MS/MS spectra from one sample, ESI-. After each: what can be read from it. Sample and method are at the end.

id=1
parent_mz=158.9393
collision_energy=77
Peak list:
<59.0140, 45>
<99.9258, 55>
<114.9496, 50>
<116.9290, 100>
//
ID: Likely inorganic or metal-containing ion. The spectrum may be mixed. tR 520 s.

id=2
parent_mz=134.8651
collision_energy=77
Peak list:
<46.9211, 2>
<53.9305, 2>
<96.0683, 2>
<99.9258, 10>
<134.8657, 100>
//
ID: Likely inorganic or metal-containing ion. The spectrum may be mixed. tR 521 s.

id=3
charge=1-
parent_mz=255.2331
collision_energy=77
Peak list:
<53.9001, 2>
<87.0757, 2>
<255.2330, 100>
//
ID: Ion formula probably C16H31O2-. This scan alone may not settle the call. tR 523 s.

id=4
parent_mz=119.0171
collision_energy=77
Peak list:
<59.9676, 9>
<60.9753, 13> CHOS- (C3H6O lost)
<76.9701, 59> CHO2S- (C3H6 lost)
<101.0069, 15> C4H5OS- (H2O lost)
<119.0171, 100> C4H7O2S- precursor
//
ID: Ion formula probably C4H7O2S-. Likely class: Sulfonyls. tR 527 s.

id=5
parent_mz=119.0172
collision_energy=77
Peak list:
<45.9018, 6>
<50.8977, 6>
<59.9673, 8>
<60.9753, 15> CHOS- (C3H6O lost)
<76.9701, 66> CHO2S- (C3H6 lost)
<99.0979, 8>
<119.0171, 100> C4H7O2S- precursor
//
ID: Ion formula C4H7O2S-; adduct and structure open. This scan alone may not settle the call. tR 520 s.

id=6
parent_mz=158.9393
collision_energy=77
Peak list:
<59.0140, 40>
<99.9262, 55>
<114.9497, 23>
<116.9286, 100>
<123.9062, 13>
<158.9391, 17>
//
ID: Likely inorganic or metal-containing ion. tR 532 s.

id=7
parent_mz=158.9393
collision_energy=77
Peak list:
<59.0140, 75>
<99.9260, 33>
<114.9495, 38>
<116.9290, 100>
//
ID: Likely inorganic or metal-containing ion. The spectrum may be mixed. tR 516 s.

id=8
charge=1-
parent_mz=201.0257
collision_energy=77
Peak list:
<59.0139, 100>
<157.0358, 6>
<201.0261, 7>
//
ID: Candidate ion formulas, none certain: C5H5N4O5- (72% of fragment height). tR 518 s.

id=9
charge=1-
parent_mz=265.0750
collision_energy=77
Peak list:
<59.0139, 100> C2H3O2-
<94.9372, 22>
<195.2127, 22>
<204.7781, 23>
//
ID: Ion formula probably C10H17O6S-. tR 521 s.

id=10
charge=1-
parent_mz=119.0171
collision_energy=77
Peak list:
<41.0681, 6>
<43.9776, 6>
<60.9751, 12> CHOS- (C3H6O lost)
<76.9702, 57> CHO2S- (C3H6 lost)
<119.0170, 100> C4H7O2S- precursor
//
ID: Ion formula probably C4H7O2S-. This scan alone may not settle the call. tR 516 s.
Structure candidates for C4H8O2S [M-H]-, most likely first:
  3-(Methylthio)propionic acid, CSCCC(=O)O, p=0.23
  none of these, p=0.77

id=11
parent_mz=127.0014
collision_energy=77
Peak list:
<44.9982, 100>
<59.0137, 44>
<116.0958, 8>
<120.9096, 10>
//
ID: Likely salt cluster ion: C3H4O4Na-. tR 518 s.

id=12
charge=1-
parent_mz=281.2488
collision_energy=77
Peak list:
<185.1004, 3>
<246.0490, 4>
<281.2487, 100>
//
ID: Ion formula C18H33O2-; adduct and structure open. This scan alone may not settle the call. tR 520 s.

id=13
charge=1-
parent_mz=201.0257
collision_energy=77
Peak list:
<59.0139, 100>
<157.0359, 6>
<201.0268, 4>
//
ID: Candidate ion formulas, none certain: C5H13O4S2- (63% of fragment height). tR 527 s.

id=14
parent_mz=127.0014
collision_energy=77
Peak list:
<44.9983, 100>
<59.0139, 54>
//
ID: Likely salt cluster ion: C3H4O4Na-. tR 533 s.

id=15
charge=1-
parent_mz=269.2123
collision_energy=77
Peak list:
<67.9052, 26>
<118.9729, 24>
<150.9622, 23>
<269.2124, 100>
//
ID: Ion formula probably C16H29O3-. May be an in-source fragment. tR 527 s.

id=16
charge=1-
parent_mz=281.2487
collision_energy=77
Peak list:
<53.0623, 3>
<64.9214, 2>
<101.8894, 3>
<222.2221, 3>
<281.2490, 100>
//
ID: Ion formula C18H33O2-; adduct and structure open. May be an in-source fragment. tR 516 s.

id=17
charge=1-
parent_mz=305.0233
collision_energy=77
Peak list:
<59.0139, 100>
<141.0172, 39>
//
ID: Likely salt cluster ion: C8H12O8Na3-. tR 533 s.

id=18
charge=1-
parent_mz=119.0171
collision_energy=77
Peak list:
<60.9752, 18> CHOS- (C3H6O lost)
<76.9702, 81> CHO2S- (C3H6 lost)
<119.0172, 100> C4H7O2S- precursor
//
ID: Ion formula probably C4H7O2S-. Likely class: Sulfonyls. tR 524 s.

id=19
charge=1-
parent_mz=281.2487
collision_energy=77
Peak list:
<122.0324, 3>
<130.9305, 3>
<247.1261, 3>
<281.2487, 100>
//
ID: Ion formula probably C18H33O2-. May be an in-source fragment. tR 523 s.

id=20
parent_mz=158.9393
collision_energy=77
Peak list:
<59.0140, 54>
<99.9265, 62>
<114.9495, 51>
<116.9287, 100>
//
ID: Likely inorganic or metal-containing ion. tR 524 s.

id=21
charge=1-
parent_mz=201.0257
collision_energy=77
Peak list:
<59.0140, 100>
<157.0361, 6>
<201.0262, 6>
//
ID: Candidate ion formulas, none certain: C5H5N4O5- (76% of fragment height). tR 533 s.

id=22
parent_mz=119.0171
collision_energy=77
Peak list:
<59.9674, 13>
<60.9753, 17> CHOS- (C3H6O lost)
<71.8884, 8>
<76.9703, 72> CHO2S- (C3H6 lost)
<119.0172, 100> C4H7O2S- precursor
//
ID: Ion formula probably C4H7O2S-. tR 531 s.

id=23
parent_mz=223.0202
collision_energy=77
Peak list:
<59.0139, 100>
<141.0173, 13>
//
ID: Likely salt cluster ion: C6H9O6Na2-. This scan alone may not settle the call. tR 533 s.

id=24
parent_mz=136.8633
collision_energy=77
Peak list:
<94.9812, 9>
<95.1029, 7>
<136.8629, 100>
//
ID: Likely inorganic or metal-containing ion. This scan alone may not settle the call. The spectrum may be mixed. tR 532 s.

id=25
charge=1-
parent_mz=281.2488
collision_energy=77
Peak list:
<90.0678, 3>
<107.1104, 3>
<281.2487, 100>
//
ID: Ion formula C18H33O2-; adduct and structure open. This scan alone may not settle the call. tR 526 s.

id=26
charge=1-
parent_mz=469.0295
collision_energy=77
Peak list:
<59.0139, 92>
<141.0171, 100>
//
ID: Likely salt cluster ion: C12H18O12Na5-. tR 534 s.

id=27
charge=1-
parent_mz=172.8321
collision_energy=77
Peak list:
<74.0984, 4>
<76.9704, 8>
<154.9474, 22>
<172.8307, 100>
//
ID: Likely inorganic or metal-containing ion. This scan alone may not settle the call. tR 522 s.

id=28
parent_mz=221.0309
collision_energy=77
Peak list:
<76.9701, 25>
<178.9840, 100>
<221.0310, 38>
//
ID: Likely inorganic or metal-containing ion. tR 534 s.

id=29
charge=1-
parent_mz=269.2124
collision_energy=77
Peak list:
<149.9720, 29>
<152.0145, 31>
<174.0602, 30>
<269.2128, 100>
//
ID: Ion formula probably C16H29O3-. This scan alone may not settle the call. tR 531 s.

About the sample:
Species: Escherichia coli
Instrument: Thermo Orbitrap Exploris 240
Preparation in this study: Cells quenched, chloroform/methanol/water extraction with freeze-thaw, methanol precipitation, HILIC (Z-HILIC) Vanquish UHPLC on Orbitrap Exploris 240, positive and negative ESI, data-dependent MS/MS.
Material: bacterial cell pellet
Dose: 4x MIC
Strain: clinical isolate
Time: 2 h
Study: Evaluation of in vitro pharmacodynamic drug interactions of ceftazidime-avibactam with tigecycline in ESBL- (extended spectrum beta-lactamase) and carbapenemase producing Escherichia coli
